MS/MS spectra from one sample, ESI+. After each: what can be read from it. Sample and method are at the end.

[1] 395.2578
395.2572/1.00 precursor,377.2470/0.77 C26H33O2+ loss of H2O,378.2657/0.66,251.1797/0.44 C19H23+,95.0855/0.42 C7H11+,197.1324/0.35 C15H17+,195.1168/0.35 C15H15+,145.1013/0.27 C11H13+,157.1015/0.26 C12H13+,209.1327/0.25 C16H17+,169.1010/0.25 C13H13+,269.1889/0.24,109.1012/0.22 C8H13+,107.0855/0.21 C8H11+,171.1169/0.21 C13H15+,305.2261/0.20 C23H29+ loss of C3H6O3,221.1330/0.19 C17H17+,119.0860/0.19 C9H11+,223.1478/0.18 C17H19+,93.0699/0.17 C7H9+,183.1165/0.15 C14H15+,293.1522/0.15,185.1322/0.15 C14H17+,269.1543/0.15 C18H21O2+,143.0853/0.14 C11H11+,235.1478/0.14 C18H19+,249.1634/0.13 C19H21+,147.1166/0.13 C11H15+
ID: Ion formula probably C26H35O3+. Estimated probability 0.85. RT = 5.3 min

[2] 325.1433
267.1015/1.00 C17H15O3+ loss of C3H6O,224.1501/0.19,265.0843/0.18,239.1069/0.15 C16H15O2+ loss of C4H6O2,255.1024/0.14 C16H15O3+ loss of C4H6O,235.0747/0.11 C16H11O2+ loss of C4H10O2,241.0852/0.10 C15H13O3+ loss of C5H8O,252.0779/0.09,236.0830/0.09,233.1556/0.08,229.0857/0.07 C14H13O3+ loss of C6H8O,307.1323/0.07 C20H19O3+ loss of H2O,325.1402/0.07 precursor,302.6780/0.06,246.1446/0.05,265.1241/0.05,56.9653/0.04,224.0823/0.04,232.8887/0.04,71.0492/0.03,97.0646/0.03,187.1471/0.03,217.8898/0.03,95.0853/0.03,260.7755/0.03,147.9348/0.03,71.0944/0.03,98.9368/0.03
ID: C20H21O4+; most likely C20H20O4 as [M+H]+. No structure assigned. Estimated probability 0.77. RT = 5.3 min

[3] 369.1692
69.0702/1.00 C5H9+,95.0856/0.75 C7H11+,109.1012/0.73 C8H13+,107.0855/0.66 C8H11+,81.0700/0.63 C6H9+,351.2702/0.57,145.1011/0.57 C11H13+,131.0854/0.47 C10H11+,159.1171/0.40 C12H15+,121.1012/0.38,119.0856/0.35 C9H11+,171.1165/0.34 C13H15+,109.0648/0.32 C7H9O+,157.1011/0.31 C12H13+,135.1167/0.30 C10H15+,197.1319/0.29 C15H17+,105.0699/0.29 C8H9+,93.0698/0.29 C7H9+,69.0337/0.27 C4H5O+,267.1741/0.27 C19H23O+,185.1327/0.27 C14H17+,239.1430/0.26 C17H19O+,213.1278/0.25 C15H17O+,211.1479/0.24 C16H19+,199.1115/0.24 C14H15O+,143.0856/0.23 C11H11+,133.1010/0.23 C10H13+,147.1166/0.22 C11H15+
ID: Ion formula probably C22H25O5+. Estimated probability 0.52. RT = 6.1 min

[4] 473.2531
191.0702/1.00 C11H11O3+,377.2119/0.27 C25H29O3+ loss of C2H8O4,395.2213/0.14 C25H31O4+ loss of C2H6O3,437.2293/0.12,229.0852/0.09 C14H13O3+,442.4809/0.09,95.0491/0.08 C6H7O+,133.1007/0.08 C10H13+,64.9777/0.07,187.1478/0.07 C14H19+,205.0855/0.07 C12H13O3+,171.0674/0.07
ID: Ion formula probably C27H37O7+. Estimated probability 0.66. RT = 6.1 min.
Possible structures for C27H36O7 [M+H]+ (probability): Fumagillin, COC(=O)C=CC=CC=CC=CC(=O)OC1CCC2(CO2)C(C2(C)OC2CC=C(C)C)C1OC (13%) | not listed (87%)

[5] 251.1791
95.0855/1.00 C7H11+,81.0700/0.84 C6H9+,109.1011/0.60 C8H13+,67.0546/0.57 C5H7+,111.0804/0.43,121.1011/0.35,93.0699/0.31 C7H9+,107.0855/0.30 C8H11+,123.1167/0.28 C9H15+,135.1167/0.23 C10H15+,79.0543/0.22 C6H7+,133.0648/0.22,167.0855/0.21 C13H11+ loss of C6H12,69.0702/0.20 C5H9+,83.0857/0.19 C6H11+,71.0494/0.19,223.0755/0.18,251.1786/0.18 precursor,55.0547/0.17 C4H7+,147.1167/0.16 C11H15+,233.1900/0.16,55.0183/0.15,195.0805/0.15,149.0963/0.13,149.1323/0.13 C11H17+,215.1795/0.11,145.1010/0.11 C11H13+,85.0648/0.11
ID: Ion formula probably C19H23+. A better scan would help confirm this. Estimated probability 0.88. RT = 6.3 min

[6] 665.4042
177.0545/1.00 C10H9O3+,145.0282/0.25 C9H5O2+,201.1635/0.12 C15H21+,189.1638/0.10 C14H21+,187.1475/0.10 C14H19+,407.3333/0.08,81.0700/0.06 C6H9+,215.1797/0.06 C16H23+,219.1749/0.06 C15H23O+,133.1015/0.05 C10H13+,107.0856/0.05 C8H11+,109.1013/0.05 C8H13+,95.0856/0.05 C7H11+,203.1787/0.05 C15H23+,175.1479/0.05 C13H19+,159.1169/0.04 C12H15+,195.0655/0.04 C10H11O4+,213.1624/0.04,145.1015/0.04 C11H13+,247.1700/0.04 C16H23O2+,147.1164/0.04,119.0855/0.04,508.5140/0.04,177.1619/0.04,191.1419/0.04,423.1000/0.03,117.0330/0.03,100.0419/0.03
ID: C40H57O8+; most likely C40H56O8 as [M+H]+. No structure assigned. Likely class: Prenol lipids. Estimated probability 0.96. RT = 6.4 min.
Possible structures for C40H56O8 [M+H]+ (probability): 3-O-trans-Feruloyleuscaphic acid, COc1cc(C=CC(=O)OC2C(O)CC3(C)C(CCC4(C)C3CC=C3C5C(C(=O)O)(CCC(C)C5(C)O)CCC34C)C2(C)C)ccc1O (14%) | COc1cc(C=CC(=O)OCC2(C)C(O)C(O)CC3(C)C2CCC2(C)C3CC=C3C4CC(C)(C)CCC4(C(=O)O)CCC32C)ccc1O (in silico) (3%) | not listed (83%)

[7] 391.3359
391.3359/1.00 precursor,187.1480/0.73 C14H19+,201.1633/0.48 C15H21+,95.0854/0.33 C7H11+,163.1482/0.26 C12H19+,213.1636/0.25 C16H21+,159.1167/0.24 C12H15+,145.1013/0.18 C11H13+,109.1012/0.18 C8H13+,149.0234/0.17,133.1013/0.16 C10H13+,199.1483/0.15 C15H19+,173.1326/0.15 C13H17+,191.1788/0.15 C14H23+,149.1321/0.13 C11H17+,81.0702/0.12 C6H9+,241.1963/0.11,239.1799/0.11 C18H23+,147.1169/0.11 C11H15+,177.1633/0.11 C13H21+,119.0854/0.09 C9H11+,189.1643/0.09 C14H21+,253.1953/0.09 C19H25+,267.2104/0.09 C20H27+,171.1173/0.08 C13H15+,373.3103/0.08,185.1320/0.08 C14H17+,107.0858/0.07 C8H11+
ID: Ion formula probably C29H43+. Estimated probability 0.74. RT = 6.6 min

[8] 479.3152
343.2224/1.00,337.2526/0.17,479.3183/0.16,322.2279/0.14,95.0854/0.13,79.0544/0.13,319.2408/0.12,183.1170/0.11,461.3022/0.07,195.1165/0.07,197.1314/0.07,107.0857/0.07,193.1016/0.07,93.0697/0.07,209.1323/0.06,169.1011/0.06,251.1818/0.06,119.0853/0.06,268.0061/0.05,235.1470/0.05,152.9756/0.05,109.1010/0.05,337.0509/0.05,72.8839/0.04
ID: Small ions: 169.1011 C13H13+, 119.0853 C9H11+, 109.1010 C8H13+, 107.0857 C8H11+, 95.0854 C7H11+, 93.0697 C7H9+, 79.0544 C6H7+. Ranked ion formulas (unconfirmed): C23H47N2O6S+ (84% of fragment height). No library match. RT = 6.7 min

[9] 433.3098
175.1117/1.00 C12H15O+,145.1010/0.49 C11H13+,433.3080/0.40 precursor,215.1800/0.35 C16H23+,173.0958/0.27 C12H13O+,173.1328/0.20 C13H17+,95.0854/0.15 C7H11+,147.1170/0.11 C11H15+,133.1005/0.10 C10H13+,107.0853/0.09 C8H11+,201.1275/0.09 C14H17O+,105.0696/0.09 C8H9+,119.0854/0.09 C9H11+,159.1167/0.08 C12H15+,169.0269/0.08,199.1122/0.08 C14H15O+,199.1478/0.08 C15H19+,376.8366/0.07,131.8286/0.07,90.9177/0.06,86.0242/0.06,59.0449/0.05,54.0832/0.05
ID: Ion formula probably C30H41O2+. Estimated probability 0.76. RT = 7.1 min.
Possible structures for C30H40O2 [M+H]+ (probability): CC1=CC(C2(C)CCC(C)=C3C=C(C)C4(CCCC4C)C(=O)C32)=CC(=O)C12CCCC2C (10%) | not listed (90%)

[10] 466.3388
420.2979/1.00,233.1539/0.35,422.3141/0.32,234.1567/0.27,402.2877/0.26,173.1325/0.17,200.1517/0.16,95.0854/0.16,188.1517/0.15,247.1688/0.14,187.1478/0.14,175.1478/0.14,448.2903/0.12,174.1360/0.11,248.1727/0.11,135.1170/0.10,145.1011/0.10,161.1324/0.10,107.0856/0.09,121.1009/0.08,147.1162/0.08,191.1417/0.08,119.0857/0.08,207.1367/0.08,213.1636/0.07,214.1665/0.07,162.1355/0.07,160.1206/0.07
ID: Mass differences fit C2H6O to 420.2979. Small ions: 173.1325 C13H17+, 161.1324 C12H17+, 145.1011 C11H13+, 135.1170 C10H15+, 119.0857 C9H11+, 107.0856 C8H11+, 95.0854 C7H11+. No confident formula. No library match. RT = 7.1 min

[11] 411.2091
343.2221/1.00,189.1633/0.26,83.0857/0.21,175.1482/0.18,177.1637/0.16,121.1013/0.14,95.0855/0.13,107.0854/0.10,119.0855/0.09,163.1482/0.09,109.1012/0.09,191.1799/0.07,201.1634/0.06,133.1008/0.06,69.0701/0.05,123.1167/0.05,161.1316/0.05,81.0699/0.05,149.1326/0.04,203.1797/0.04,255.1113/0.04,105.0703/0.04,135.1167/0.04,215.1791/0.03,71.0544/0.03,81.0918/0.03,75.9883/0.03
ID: Small ions: 163.1482 C12H19+, 133.1008 C10H13+, 119.0855 C9H11+, 109.1012 C8H13+, 107.0854 C8H11+, 95.0855 C7H11+, 83.0857 C6H11+. No confident formula. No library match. RT = 7.3 min

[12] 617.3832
147.0441/1.00 C9H7O2+,189.1639/0.34 C14H21+,617.3828/0.16 precursor,217.1587/0.11 C15H21O+,175.1476/0.10 C13H19+,119.0858/0.08 C9H11+,105.0697/0.07 C8H9+,453.3411/0.06,404.9141/0.05,526.3463/0.05,231.1759/0.05,289.9086/0.05,95.0857/0.05 C7H11+,534.6609/0.05,97.9751/0.05,56.9782/0.03
ID: Ion formula probably C39H53O6+. Estimated probability 0.79. RT = 7.4 min.
Possible structures for C39H52O6 [M+H]+ (probability): C=C1CCC2(C(=O)O)CCC3(C)C(=CCC4C5(C)CC(O)C(OC(=O)C=Cc6ccc(O)cc6)C(C)(C)C5CCC43C)C2C1C (10%) | CC1CCC2(C)CCC3(C)C(=CC(=O)C4C5(C)CCC(OC(=O)C=Cc6ccc(O)cc6)C(C)(C(=O)O)C5CCC43C)C2C1C (7%) | not listed (83%)

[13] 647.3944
177.0547/1.00 C10H9O3+,189.1638/0.29 C14H21+,145.0285/0.23 C9H5O2+,217.1595/0.13 C15H21O+,647.3961/0.11 precursor,453.3367/0.10 C30H45O3+,505.3285/0.08,120.1067/0.07,180.9338/0.06,52.0445/0.05
ID: Ion formula probably C40H55O7+. Likely class: Prenol lipids. Estimated probability 0.75. RT = 7.5 min.
Possible structures for C40H56O8 [M+H-H2O]+ (probability): 3-O-trans-Feruloyleuscaphic acid, COc1cc(C=CC(=O)OC2C(O)CC3(C)C(CCC4(C)C3CC=C3C5C(C(=O)O)(CCC(C)C5(C)O)CCC34C)C2(C)C)ccc1O (22%) | not listed (78%)

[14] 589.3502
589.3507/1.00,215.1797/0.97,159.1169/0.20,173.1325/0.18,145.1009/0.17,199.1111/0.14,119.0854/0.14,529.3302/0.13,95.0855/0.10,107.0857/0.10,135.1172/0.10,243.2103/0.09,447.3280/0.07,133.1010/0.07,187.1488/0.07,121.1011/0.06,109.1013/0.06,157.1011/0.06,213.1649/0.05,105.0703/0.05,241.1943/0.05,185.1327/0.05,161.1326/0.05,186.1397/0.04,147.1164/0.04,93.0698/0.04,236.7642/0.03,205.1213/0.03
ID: Mass differences fit C2H4O2 to 529.3302. Small ions: 173.1325 C13H17+, 159.1169 C12H15+, 157.1011 C12H13+, 145.1009 C11H13+, 135.1172 C10H15+, 133.1010 C10H13+, 119.0854 C9H11+, 109.1013 C8H13+, 107.0857 C8H11+, 105.0703 C8H9+, 95.0855 C7H11+. No confident formula. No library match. RT = 8.9 min

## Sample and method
Source given for the study: environmental samples
Acquired on: Q Exactive
Preparation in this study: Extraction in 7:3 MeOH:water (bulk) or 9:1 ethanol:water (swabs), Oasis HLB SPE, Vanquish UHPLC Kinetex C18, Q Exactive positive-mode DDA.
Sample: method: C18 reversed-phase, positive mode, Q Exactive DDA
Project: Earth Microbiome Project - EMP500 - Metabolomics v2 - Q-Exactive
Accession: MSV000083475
